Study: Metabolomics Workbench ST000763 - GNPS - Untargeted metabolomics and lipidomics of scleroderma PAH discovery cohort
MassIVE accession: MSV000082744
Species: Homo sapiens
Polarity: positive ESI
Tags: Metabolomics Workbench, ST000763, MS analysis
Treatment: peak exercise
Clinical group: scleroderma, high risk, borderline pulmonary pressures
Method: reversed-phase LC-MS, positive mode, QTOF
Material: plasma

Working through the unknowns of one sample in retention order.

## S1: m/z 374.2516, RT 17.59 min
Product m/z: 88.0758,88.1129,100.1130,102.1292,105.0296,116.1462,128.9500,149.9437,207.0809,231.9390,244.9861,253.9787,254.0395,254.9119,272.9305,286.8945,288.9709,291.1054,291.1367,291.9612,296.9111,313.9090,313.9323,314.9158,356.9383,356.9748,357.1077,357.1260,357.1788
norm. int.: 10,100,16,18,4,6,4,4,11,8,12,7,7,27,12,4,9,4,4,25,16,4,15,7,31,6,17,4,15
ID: Low-mass fragments fit 100.1130 C6H14N+, 88.1129 C5H14N+, 88.0758 C4H10NO+. Formula: undetermined. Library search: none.

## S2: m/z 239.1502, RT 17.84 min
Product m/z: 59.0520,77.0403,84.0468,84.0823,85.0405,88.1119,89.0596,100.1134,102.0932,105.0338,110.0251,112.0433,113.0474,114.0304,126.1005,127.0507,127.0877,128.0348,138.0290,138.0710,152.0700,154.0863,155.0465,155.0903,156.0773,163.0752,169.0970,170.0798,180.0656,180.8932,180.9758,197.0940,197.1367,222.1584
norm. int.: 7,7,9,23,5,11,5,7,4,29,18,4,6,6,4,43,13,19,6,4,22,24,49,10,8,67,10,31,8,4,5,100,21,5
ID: Low-mass fragments fit 138.0290 C5H4N3O2+, 127.0877 C6H11N2O+, 88.1119 C5H14N+, 85.0405 C3H5N2O+. Formula: undetermined. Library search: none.

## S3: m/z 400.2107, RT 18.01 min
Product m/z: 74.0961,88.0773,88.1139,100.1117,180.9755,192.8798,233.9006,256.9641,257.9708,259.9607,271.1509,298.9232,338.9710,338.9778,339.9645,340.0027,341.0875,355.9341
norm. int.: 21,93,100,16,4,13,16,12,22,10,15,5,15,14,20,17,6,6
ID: Low-mass fragments fit 100.1117 C6H14N+, 74.0961 C4H12N+. Formula: undetermined. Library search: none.
